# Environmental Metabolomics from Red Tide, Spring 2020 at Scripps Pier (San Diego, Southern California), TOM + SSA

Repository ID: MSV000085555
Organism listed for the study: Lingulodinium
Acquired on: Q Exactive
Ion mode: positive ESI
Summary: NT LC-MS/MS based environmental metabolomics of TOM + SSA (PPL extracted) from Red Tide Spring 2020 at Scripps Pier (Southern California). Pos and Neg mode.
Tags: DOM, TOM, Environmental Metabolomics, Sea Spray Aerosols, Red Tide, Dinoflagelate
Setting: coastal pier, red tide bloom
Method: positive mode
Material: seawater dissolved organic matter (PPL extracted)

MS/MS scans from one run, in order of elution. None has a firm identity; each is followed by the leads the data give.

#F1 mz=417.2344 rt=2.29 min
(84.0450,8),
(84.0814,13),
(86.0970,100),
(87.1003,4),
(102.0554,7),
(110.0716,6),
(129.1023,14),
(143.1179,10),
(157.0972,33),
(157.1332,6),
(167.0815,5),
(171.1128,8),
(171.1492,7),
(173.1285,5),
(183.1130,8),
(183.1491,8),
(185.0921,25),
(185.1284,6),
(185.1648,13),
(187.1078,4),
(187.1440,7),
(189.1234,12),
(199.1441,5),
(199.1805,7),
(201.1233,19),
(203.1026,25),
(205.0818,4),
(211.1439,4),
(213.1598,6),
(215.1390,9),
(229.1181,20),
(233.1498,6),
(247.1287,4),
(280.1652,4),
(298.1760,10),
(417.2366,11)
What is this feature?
Likely formula C18H32N4O7 ([M+H]+, ion C18H33N4O7+).
Assigned peaks: 84.0450 = C4H6NO+; 84.0814 = C5H10N+; 86.0970 = C5H12N+; 102.0554 = C4H8NO2+; 110.0716 = C5H8N3+; 143.1179 = C7H15N2O+; 157.0972 = C7H13N2O2+; 157.1332 = C8H17N2O+; 167.0815 = C8H11N2O2+; 171.1128 = C8H15N2O2+; 171.1492 = C9H19N2O+; 173.1285 = C8H17N2O2+; 183.1130 = C9H15N2O2+; 183.1491 = C10H19N2O+; 185.0921 = C8H13N2O3+; 185.1284 = C9H17N2O2+; 185.1648 = C10H21N2O+; 187.1078 = C8H15N2O3+; 187.1440 = C9H19N2O2+; 189.1234 = C8H17N2O3+; 199.1441 = C10H19N2O2+; 199.1805 = C11H23N2O+; 201.1233 = C9H17N2O3+; 203.1026 = C8H15N2O4+; 211.1439 = C11H19N2O2+; 213.1598 = C11H21N2O2+; 215.1390 = C10H19N2O3+; 229.1181 = C10H17N2O4+ loss of C8H16N2O3; 233.1498 = C10H21N2O4+ loss of C8H12N2O3; 280.1652 = C14H22N3O3+ loss of C4H11NO4; 298.1760 = C14H24N3O4+ loss of C4H9NO3; 417.2366 = C18H33N4O7+ precursor

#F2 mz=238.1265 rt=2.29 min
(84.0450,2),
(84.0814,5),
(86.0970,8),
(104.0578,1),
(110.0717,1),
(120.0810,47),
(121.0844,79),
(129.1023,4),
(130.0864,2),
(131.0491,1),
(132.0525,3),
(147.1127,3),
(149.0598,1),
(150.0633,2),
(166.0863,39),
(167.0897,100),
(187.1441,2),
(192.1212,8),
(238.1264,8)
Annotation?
Composition C12H17N2O3+; not identified further. The selected precursor is its M+1 isotope peak.

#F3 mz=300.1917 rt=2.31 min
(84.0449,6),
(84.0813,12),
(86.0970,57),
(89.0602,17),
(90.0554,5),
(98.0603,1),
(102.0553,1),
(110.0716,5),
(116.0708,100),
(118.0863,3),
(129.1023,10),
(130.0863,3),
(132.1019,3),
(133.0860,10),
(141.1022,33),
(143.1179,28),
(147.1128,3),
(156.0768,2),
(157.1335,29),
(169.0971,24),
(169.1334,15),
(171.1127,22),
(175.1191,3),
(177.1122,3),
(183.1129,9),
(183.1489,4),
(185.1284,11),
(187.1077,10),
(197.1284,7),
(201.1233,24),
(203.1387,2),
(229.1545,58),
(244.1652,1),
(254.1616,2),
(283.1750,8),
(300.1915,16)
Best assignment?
[M+H]+ of C14H25N3O4; a weak lead is Ala-Pro-Ile, CCC(C)C(NC(=O)C1CCCN1C(=O)C(C)N)C(=O)O or something close to it.
Possible structures for C14H25N3O4 [M+H]+ (probability): Ala-Pro-Ile, CCC(C)C(NC(=O)C1CCCN1C(=O)C(C)N)C(=O)O (0.29); Ala-Ile-Pro, CCC(C)C(NC(=O)C(C)N)C(=O)N1CCCC1C(=O)O (0.09); Ala-Pro-Leu, CC(C)CC(NC(=O)C1CCCN1C(=O)C(C)N)C(=O)O (0.06); Ala-Leu-Pro, CC(C)CC(NC(=O)C(C)N)C(=O)N1CCCC1C(=O)O (0.04); other (0.52)
Assigned peaks: 84.0449 = C4H6NO+; 84.0813 = C5H10N+; 86.0970 = C5H12N+; 90.0554 = C3H8NO2+; 110.0716 = C5H8N3+ loss of C9H18O4; 116.0708 = C5H10NO2+ loss of C9H16N2O2; 141.1022 = C7H13N2O+ loss of C7H13NO3; 143.1179 = C7H15N2O+ loss of C7H11NO3; 157.1335 = C8H17N2O+ loss of C6H9NO3; 169.0971 = C8H13N2O2+ loss of C6H13NO2; 169.1334 = C9H17N2O+ loss of C5H9NO3; 171.1127 = C8H15N2O2+ loss of C6H11NO2; 183.1129 = C9H15N2O2+ loss of C5H11NO2; 185.1284 = C9H17N2O2+ loss of C5H9NO2; 187.1077 = C8H15N2O3+ loss of C6H11NO; 197.1284 = C10H17N2O2+ loss of C4H9NO2; 201.1233 = C9H17N2O3+ loss of C5H9NO; 229.1545 = C11H21N2O3+ loss of C3H5NO; 300.1915 = C14H26N3O4+ precursor

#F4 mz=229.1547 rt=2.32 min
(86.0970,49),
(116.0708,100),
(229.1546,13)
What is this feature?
Likely formula C11H20N2O3 ([M+H]+, ion C11H21N2O3+). Likely class: Carboxylic acids and derivatives.
Possible structures for C11H20N2O3 [M+H]+ (probability): H-Ile-Pro-OH, CCC(C)C(N)C(=O)N1CCCC1C(=O)O (0.29); Leucylproline, CC(C)CC(N)C(=O)N1CCCC1C(=O)O (0.17); other (0.54)
Assigned peaks: 86.0970 = C5H12N+ loss of C6H9NO3; 116.0708 = C5H10NO2+ loss of C6H11NO; 229.1546 = C11H21N2O3+ precursor

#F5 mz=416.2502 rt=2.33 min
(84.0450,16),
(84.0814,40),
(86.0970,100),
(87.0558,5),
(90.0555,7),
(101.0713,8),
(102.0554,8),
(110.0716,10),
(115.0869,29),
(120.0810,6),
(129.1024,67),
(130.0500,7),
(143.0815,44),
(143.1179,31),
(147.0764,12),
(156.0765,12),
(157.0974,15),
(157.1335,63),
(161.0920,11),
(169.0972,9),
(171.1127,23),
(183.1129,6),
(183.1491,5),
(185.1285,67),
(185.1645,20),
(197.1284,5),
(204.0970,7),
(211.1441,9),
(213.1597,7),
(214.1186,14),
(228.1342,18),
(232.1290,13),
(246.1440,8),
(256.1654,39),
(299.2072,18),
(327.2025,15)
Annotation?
Likely formula C18H33N5O6 ([M+H]+, ion C18H34N5O6+).
Possible structures for C18H33N5O6 [M+H]+ (probability): CC(C)CC(N)C(=O)NC(C)C(=O)NC(C)C(=O)NC(C)C(=O)NC(C)C(=O)O (0.10); other (0.90)
Assigned peaks: 84.0450 = C4H6NO+; 84.0814 = C5H10N+; 86.0970 = C5H12N+; 87.0558 = C3H7N2O+; 90.0555 = C3H8NO2+; 101.0713 = C4H9N2O+; 102.0554 = C4H8NO2+; 110.0716 = C5H8N3+; 115.0869 = C5H11N2O+; 130.0500 = C5H8NO3+; 143.0815 = C6H11N2O2+; 143.1179 = C7H15N2O+; 147.0764 = C5H11N2O3+; 156.0765 = C6H10N3O2+; 157.0974 = C7H13N2O2+; 157.1335 = C8H17N2O+; 161.0920 = C6H13N2O3+; 169.0972 = C8H13N2O2+; 171.1127 = C8H15N2O2+; 183.1129 = C9H15N2O2+; 183.1491 = C10H19N2O+; 185.1285 = C9H17N2O2+; 185.1645 = C10H21N2O+; 197.1284 = C10H17N2O2+; 211.1441 = C11H19N2O2+; 213.1597 = C11H21N2O2+; 214.1186 = C9H16N3O3+; 228.1342 = C10H18N3O3+ loss of C8H16N2O3; 232.1290 = C9H18N3O4+ loss of C9H16N2O2; 256.1654 = C12H22N3O3+ loss of C6H12N2O3; 299.2072 = C14H27N4O3+ loss of C4H7NO3; 327.2025 = C15H27N4O4+ loss of C3H7NO2

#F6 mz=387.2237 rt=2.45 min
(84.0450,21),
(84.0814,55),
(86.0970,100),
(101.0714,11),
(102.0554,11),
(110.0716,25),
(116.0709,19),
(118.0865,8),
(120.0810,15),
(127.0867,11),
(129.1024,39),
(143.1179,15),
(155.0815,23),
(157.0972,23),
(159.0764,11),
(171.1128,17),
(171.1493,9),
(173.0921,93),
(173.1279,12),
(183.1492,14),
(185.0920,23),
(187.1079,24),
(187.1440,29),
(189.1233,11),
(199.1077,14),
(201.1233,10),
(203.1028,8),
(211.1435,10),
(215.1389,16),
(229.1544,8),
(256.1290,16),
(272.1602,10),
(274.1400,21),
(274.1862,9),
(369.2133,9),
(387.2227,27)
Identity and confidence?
Best ion formula, uncertain: C17H31N4O6+.
Assigned peaks: 84.0450 = C4H6NO+; 84.0814 = C5H10N+; 86.0970 = C5H12N+; 101.0714 = C4H9N2O+; 102.0554 = C4H8NO2+; 110.0716 = C5H8N3+; 116.0709 = C5H10NO2+; 118.0865 = C5H12NO2+; 127.0867 = C6H11N2O+; 143.1179 = C7H15N2O+; 155.0815 = C7H11N2O2+; 157.0972 = C7H13N2O2+; 159.0764 = C6H11N2O3+; 171.1128 = C8H15N2O2+; 171.1493 = C9H19N2O+; 173.0921 = C7H13N2O3+; 173.1279 = C8H17N2O2+; 183.1492 = C10H19N2O+; 185.0920 = C8H13N2O3+; 187.1079 = C8H15N2O3+; 187.1440 = C9H19N2O2+; 189.1233 = C8H17N2O3+ loss of C9H14N2O3; 199.1077 = C9H15N2O3+ loss of C8H16N2O3; 201.1233 = C9H17N2O3+ loss of C8H14N2O3; 203.1028 = C8H15N2O4+ loss of C9H16N2O2; 211.1435 = C11H19N2O2+ loss of C6H12N2O4; 215.1389 = C10H19N2O3+ loss of C7H12N2O3; 229.1544 = C11H21N2O3+ loss of C6H10N2O3; 256.1290 = C11H18N3O4+ loss of C6H13NO2; 272.1602 = C12H22N3O4+ loss of C5H9NO2; 274.1400 = C11H20N3O5+ loss of C6H11NO; 369.2133 = C17H29N4O5+ loss of H2O; 387.2227 = C17H31N4O6+ precursor

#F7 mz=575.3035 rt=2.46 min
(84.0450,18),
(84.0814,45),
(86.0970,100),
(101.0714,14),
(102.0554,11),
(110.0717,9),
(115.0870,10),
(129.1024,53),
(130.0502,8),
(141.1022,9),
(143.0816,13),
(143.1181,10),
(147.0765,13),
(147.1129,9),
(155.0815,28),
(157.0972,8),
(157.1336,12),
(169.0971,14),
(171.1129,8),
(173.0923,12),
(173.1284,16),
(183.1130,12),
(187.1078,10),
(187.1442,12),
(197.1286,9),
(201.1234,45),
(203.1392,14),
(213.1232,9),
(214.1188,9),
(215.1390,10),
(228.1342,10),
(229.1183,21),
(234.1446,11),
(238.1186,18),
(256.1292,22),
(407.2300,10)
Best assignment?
Best ion formula, uncertain: C24H43N6O10+. This spectrum alone may not be enough to confirm it.
Assigned peaks: 84.0450 = C4H6NO+; 84.0814 = C5H10N+; 86.0970 = C5H12N+; 101.0714 = C4H9N2O+; 102.0554 = C4H8NO2+; 110.0717 = C5H8N3+; 115.0870 = C5H11N2O+; 130.0502 = C5H8NO3+; 141.1022 = C7H13N2O+; 143.0816 = C6H11N2O2+; 143.1181 = C7H15N2O+; 147.0765 = C5H11N2O3+; 147.1129 = C6H15N2O2+; 155.0815 = C7H11N2O2+; 157.0972 = C7H13N2O2+; 157.1336 = C8H17N2O+; 169.0971 = C8H13N2O2+; 171.1129 = C8H15N2O2+; 173.0923 = C7H13N2O3+; 173.1284 = C8H17N2O2+; 183.1130 = C9H15N2O2+; 187.1078 = C8H15N2O3+; 187.1442 = C9H19N2O2+; 197.1286 = C10H17N2O2+; 201.1234 = C9H17N2O3+; 203.1392 = C9H19N2O3+; 213.1232 = C10H17N2O3+; 214.1188 = C9H16N3O3+; 215.1390 = C10H19N2O3+; 228.1342 = C10H18N3O3+; 229.1183 = C10H17N2O4+; 234.1446 = C9H20N3O4+; 238.1186 = C11H16N3O3+; 256.1292 = C11H18N3O4+; 407.2300 = C20H31N4O5+ loss of C4H12N2O5

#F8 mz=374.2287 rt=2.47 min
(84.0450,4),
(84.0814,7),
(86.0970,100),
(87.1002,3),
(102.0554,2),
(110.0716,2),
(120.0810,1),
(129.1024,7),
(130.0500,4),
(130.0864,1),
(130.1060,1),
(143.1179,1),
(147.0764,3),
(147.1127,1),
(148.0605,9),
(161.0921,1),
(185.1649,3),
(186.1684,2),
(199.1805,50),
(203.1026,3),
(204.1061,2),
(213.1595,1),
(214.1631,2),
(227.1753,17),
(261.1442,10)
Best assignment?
[M+H]+ of C17H31N3O6; a weak lead is Ile-Ile-Glu, CCC(C)C(N)C(=O)NC(C(=O)NC(CCC(=O)O)C(=O)O)C(C)CC or something close to it.
Possible structures for C17H31N3O6 [M+H]+ (probability): Ile-Ile-Glu, CCC(C)C(N)C(=O)NC(C(=O)NC(CCC(=O)O)C(=O)O)C(C)CC (0.16); Leu-Leu-Glu, CC(C)CC(N)C(=O)NC(CC(C)C)C(=O)NC(CCC(=O)O)C(=O)O (0.10); Ile-Leu-Glu, CCC(C)C(N)C(=O)NC(CC(C)C)C(=O)NC(CCC(=O)O)C(=O)O (0.07); Leu-Ile-Glu, CCC(C)C(NC(=O)C(N)CC(C)C)C(=O)NC(CCC(=O)O)C(=O)O (0.05); other (0.62)
Assigned peaks: 84.0450 = C4H6NO+; 84.0814 = C5H10N+; 86.0970 = C5H12N+; 148.0605 = C5H10NO4+; 199.1805 = C11H23N2O+ loss of C6H9NO5; 227.1753 = C12H23N2O2+ loss of C5H9NO4; 261.1442 = C11H21N2O5+ loss of C6H11NO

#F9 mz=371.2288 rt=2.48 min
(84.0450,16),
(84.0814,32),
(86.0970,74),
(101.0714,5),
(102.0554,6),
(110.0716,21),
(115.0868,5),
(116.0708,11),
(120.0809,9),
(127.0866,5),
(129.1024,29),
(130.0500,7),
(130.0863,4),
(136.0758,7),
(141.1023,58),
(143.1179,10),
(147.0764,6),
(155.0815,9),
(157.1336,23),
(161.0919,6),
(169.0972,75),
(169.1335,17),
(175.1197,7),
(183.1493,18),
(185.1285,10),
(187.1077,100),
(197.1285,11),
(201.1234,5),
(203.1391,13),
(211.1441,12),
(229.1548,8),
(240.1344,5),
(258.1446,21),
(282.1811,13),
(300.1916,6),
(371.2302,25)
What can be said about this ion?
Likely formula C17H30N4O5 ([M+H]+, ion C17H31N4O5+).
Assigned peaks: 84.0450 = C4H6NO+; 84.0814 = C5H10N+; 86.0970 = C5H12N+; 101.0714 = C4H9N2O+; 102.0554 = C4H8NO2+; 110.0716 = C5H8N3+; 115.0868 = C5H11N2O+; 116.0708 = C5H10NO2+; 127.0866 = C6H11N2O+; 130.0500 = C5H8NO3+; 130.0863 = C6H12NO2+; 136.0758 = C8H10NO+; 141.1023 = C7H13N2O+; 143.1179 = C7H15N2O+; 147.0764 = C5H11N2O3+; 155.0815 = C7H11N2O2+; 157.1336 = C8H17N2O+; 161.0919 = C6H13N2O3+; 169.0972 = C8H13N2O2+; 169.1335 = C9H17N2O+; 175.1197 = C6H15N4O2+ loss of C11H16O3; 183.1493 = C10H19N2O+ loss of C7H12N2O4; 185.1285 = C9H17N2O2+ loss of C8H14N2O3; 187.1077 = C8H15N2O3+ loss of C9H16N2O2; 197.1285 = C10H17N2O2+ loss of C7H14N2O3; 201.1234 = C9H17N2O3+ loss of C8H14N2O2; 203.1391 = C9H19N2O3+ loss of C8H12N2O2; 211.1441 = C11H19N2O2+ loss of C6H12N2O3; 229.1548 = C11H21N2O3+ loss of C6H10N2O2; 240.1344 = C11H18N3O3+ loss of C6H13NO2; 258.1446 = C11H20N3O4+ loss of C6H11NO; 282.1811 = C14H24N3O3+ loss of C3H7NO2; 300.1916 = C14H26N3O4+ loss of C3H5NO; 371.2302 = C17H31N4O5+ precursor

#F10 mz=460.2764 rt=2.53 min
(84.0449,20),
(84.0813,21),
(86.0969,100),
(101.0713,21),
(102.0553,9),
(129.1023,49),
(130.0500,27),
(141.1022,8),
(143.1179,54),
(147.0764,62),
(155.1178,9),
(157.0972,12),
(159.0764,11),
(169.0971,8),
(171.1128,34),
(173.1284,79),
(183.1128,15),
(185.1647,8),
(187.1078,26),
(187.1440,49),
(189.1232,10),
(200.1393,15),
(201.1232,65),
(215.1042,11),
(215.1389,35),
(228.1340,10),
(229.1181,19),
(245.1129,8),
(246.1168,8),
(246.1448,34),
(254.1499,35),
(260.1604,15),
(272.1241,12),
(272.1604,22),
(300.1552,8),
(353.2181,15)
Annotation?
Likely formula C20H37N5O7 ([M+H]+, ion C20H38N5O7+).
Assigned peaks: 84.0449 = C4H6NO+; 84.0813 = C5H10N+; 86.0969 = C5H12N+; 101.0713 = C4H9N2O+; 102.0553 = C4H8NO2+; 130.0500 = C5H8NO3+; 141.1022 = C7H13N2O+; 143.1179 = C7H15N2O+; 147.0764 = C5H11N2O3+; 155.1178 = C8H15N2O+; 157.0972 = C7H13N2O2+; 159.0764 = C6H11N2O3+; 169.0971 = C8H13N2O2+; 171.1128 = C8H15N2O2+; 173.1284 = C8H17N2O2+; 183.1128 = C9H15N2O2+; 185.1647 = C10H21N2O+; 187.1078 = C8H15N2O3+; 187.1440 = C9H19N2O2+; 189.1232 = C8H17N2O3+; 200.1393 = C9H18N3O2+; 201.1232 = C9H17N2O3+; 215.1389 = C10H19N2O3+; 228.1340 = C10H18N3O3+; 229.1181 = C10H17N2O4+; 245.1129 = C10H17N2O5+; 246.1448 = C10H20N3O4+; 254.1499 = C12H20N3O3+; 260.1604 = C11H22N3O4+; 272.1241 = C11H18N3O5+ loss of C9H20N2O2; 272.1604 = C12H22N3O4+ loss of C8H16N2O3; 300.1552 = C13H22N3O5+ loss of C7H16N2O2; 353.2181 = C17H29N4O4+ loss of C3H9NO3

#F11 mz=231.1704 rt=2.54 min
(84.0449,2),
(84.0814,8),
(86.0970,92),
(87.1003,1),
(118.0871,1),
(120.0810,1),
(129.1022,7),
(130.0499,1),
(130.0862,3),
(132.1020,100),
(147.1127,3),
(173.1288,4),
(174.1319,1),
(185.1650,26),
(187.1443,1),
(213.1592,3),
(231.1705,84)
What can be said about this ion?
Likely formula C11H22N2O3 ([M+H]+, ion C11H23N2O3+). Likely class: Carboxylic acids and derivatives.
Possible structures for C11H22N2O3 [M+H]+ (probability): Valylleucine, CC(C)CC(NC(=O)C(N)C(C)C)C(=O)O (0.25); ValylIsoleucine, CCC(C)C(NC(=O)C(N)C(C)C)C(=O)O (0.11); Leucylvaline, CC(C)CC(N)C(=O)NC(C(=O)O)C(C)C (0.04); other (0.60)
Assigned peaks: 84.0814 = C5H10N+ loss of C6H13NO3; 86.0970 = C5H12N+ loss of C6H11NO3; 132.1020 = C6H14NO2+ loss of C5H9NO; 173.1288 = C8H17N2O2+ loss of C3H6O; 185.1650 = C10H21N2O+ loss of CH2O2; 231.1705 = C11H23N2O3+ precursor

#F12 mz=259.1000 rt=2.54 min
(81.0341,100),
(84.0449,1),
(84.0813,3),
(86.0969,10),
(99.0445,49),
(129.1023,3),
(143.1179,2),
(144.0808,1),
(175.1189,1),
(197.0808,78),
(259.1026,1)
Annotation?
Ranked ion formulas (unconfirmed): C12H19O4S+ 0.63. If right, neutral C12H18O4S, [M+H]+. Assuming C12H19O4S+: peaks explained: 197.0808 C10H13O4+, 99.0445 C5H7O2+, 81.0341 C5H5O+. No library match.

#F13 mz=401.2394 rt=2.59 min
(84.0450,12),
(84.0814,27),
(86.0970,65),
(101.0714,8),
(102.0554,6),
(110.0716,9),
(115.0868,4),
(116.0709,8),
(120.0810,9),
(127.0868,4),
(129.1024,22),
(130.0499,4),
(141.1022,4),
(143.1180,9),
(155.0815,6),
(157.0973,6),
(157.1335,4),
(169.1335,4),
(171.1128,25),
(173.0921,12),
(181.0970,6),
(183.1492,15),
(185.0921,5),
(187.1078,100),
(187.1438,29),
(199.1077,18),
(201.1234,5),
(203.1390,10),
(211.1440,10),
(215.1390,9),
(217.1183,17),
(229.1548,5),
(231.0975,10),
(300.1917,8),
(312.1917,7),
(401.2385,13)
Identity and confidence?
Likely formula C18H32N4O6 ([M+H]+, ion C18H33N4O6+).
Assigned peaks: 84.0450 = C4H6NO+; 84.0814 = C5H10N+; 86.0970 = C5H12N+; 101.0714 = C4H9N2O+; 102.0554 = C4H8NO2+; 110.0716 = C5H8N3+; 116.0709 = C5H10NO2+; 143.1180 = C7H15N2O+; 155.0815 = C7H11N2O2+; 157.0973 = C7H13N2O2+; 157.1335 = C8H17N2O+; 169.1335 = C9H17N2O+; 171.1128 = C8H15N2O2+; 173.0921 = C7H13N2O3+; 181.0970 = C9H13N2O2+; 183.1492 = C10H19N2O+; 185.0921 = C8H13N2O3+; 187.1078 = C8H15N2O3+; 187.1438 = C9H19N2O2+; 199.1077 = C9H15N2O3+; 201.1234 = C9H17N2O3+; 203.1390 = C9H19N2O3+ loss of C9H14N2O3; 211.1440 = C11H19N2O2+ loss of C7H14N2O4; 215.1390 = C10H19N2O3+ loss of C8H14N2O3; 217.1183 = C9H17N2O4+ loss of C9H16N2O2; 229.1548 = C11H21N2O3+ loss of C7H12N2O3; 231.0975 = C9H15N2O5+ loss of C9H18N2O; 300.1917 = C14H26N3O4+ loss of C4H7NO2; 312.1917 = C15H26N3O4+ loss of C3H7NO2; 401.2385 = C18H33N4O6+ precursor

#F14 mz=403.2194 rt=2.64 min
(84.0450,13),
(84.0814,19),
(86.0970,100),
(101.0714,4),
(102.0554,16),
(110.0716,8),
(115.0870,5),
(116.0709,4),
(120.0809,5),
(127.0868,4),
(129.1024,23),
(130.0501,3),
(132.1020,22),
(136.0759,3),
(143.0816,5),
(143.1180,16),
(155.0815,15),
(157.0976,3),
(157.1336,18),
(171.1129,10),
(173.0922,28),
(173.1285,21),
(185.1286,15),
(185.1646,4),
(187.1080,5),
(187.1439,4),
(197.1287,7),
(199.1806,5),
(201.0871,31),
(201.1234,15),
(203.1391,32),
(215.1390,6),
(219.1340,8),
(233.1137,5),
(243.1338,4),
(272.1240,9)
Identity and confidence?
Likely formula C17H30N4O7 ([M+H]+, ion C17H31N4O7+).
Assigned peaks: 84.0450 = C4H6NO+; 84.0814 = C5H10N+; 86.0970 = C5H12N+; 101.0714 = C4H9N2O+; 102.0554 = C4H8NO2+; 110.0716 = C5H8N3+; 115.0870 = C5H11N2O+; 132.1020 = C6H14NO2+; 143.0816 = C6H11N2O2+; 143.1180 = C7H15N2O+; 155.0815 = C7H11N2O2+; 157.1336 = C8H17N2O+; 171.1129 = C8H15N2O2+; 173.0922 = C7H13N2O3+; 173.1285 = C8H17N2O2+; 185.1286 = C9H17N2O2+; 187.1080 = C8H15N2O3+; 187.1439 = C9H19N2O2+; 197.1287 = C10H17N2O2+; 199.1806 = C11H23N2O+; 201.0871 = C8H13N2O4+; 201.1234 = C9H17N2O3+; 203.1391 = C9H19N2O3+; 215.1390 = C10H19N2O3+ loss of C7H12N2O4; 219.1340 = C9H19N2O4+ loss of C8H12N2O3; 233.1137 = C9H17N2O5+ loss of C8H14N2O2; 243.1338 = C11H19N2O4+ loss of C6H12N2O3; 272.1240 = C11H18N3O5+ loss of C6H13NO2

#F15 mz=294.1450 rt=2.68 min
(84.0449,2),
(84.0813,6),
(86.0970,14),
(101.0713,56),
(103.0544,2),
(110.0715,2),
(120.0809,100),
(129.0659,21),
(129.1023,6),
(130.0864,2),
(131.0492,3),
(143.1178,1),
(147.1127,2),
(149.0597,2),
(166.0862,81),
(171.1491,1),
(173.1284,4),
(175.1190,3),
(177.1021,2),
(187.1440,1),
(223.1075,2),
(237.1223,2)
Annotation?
Likely Ala-Gly-Phe, CC(N)C(=O)NCC(=O)NC(Cc1ccccc1)C(=O)O or a close isomer (C14H19N3O4, [M+H]+). Likely class: Polypeptides.
Possible structures for C14H19N3O4 [M+H]+ (probability): Ala-Gly-Phe, CC(N)C(=O)NCC(=O)NC(Cc1ccccc1)C(=O)O (0.75); other (0.25)
Assigned peaks: 84.0813 = C5H10N+; 86.0970 = C5H12N+; 101.0713 = C4H9N2O+ loss of C10H11NO3; 129.0659 = C5H9N2O2+ loss of C9H11NO2; 166.0862 = C9H12NO2+ loss of C5H8N2O2

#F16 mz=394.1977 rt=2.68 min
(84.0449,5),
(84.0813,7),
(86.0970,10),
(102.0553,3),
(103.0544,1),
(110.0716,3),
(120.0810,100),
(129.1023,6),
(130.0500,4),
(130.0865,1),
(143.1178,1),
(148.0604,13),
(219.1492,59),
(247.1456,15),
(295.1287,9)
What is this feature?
Likely Val-Phe-Glu, CC(C)C(N)C(=O)NC(Cc1ccccc1)C(=O)NC(CCC(=O)O)C(=O)O or a close isomer (C19H27N3O6, [M+H]+).
Possible structures for C19H27N3O6 [M+H]+ (probability): Val-Phe-Glu, CC(C)C(N)C(=O)NC(Cc1ccccc1)C(=O)NC(CCC(=O)O)C(=O)O (0.70); Phe-Val-Glu, CC(C)C(NC(=O)C(N)Cc1ccccc1)C(=O)NC(CCC(=O)O)C(=O)O (0.04); other (0.26)
Assigned peaks: 84.0449 = C4H6NO+; 84.0813 = C5H10N+; 86.0970 = C5H12N+; 130.0500 = C5H8NO3+; 148.0604 = C5H10NO4+; 219.1492 = C13H19N2O+ loss of C6H9NO5; 295.1287 = C14H19N2O5+ loss of C5H9NO
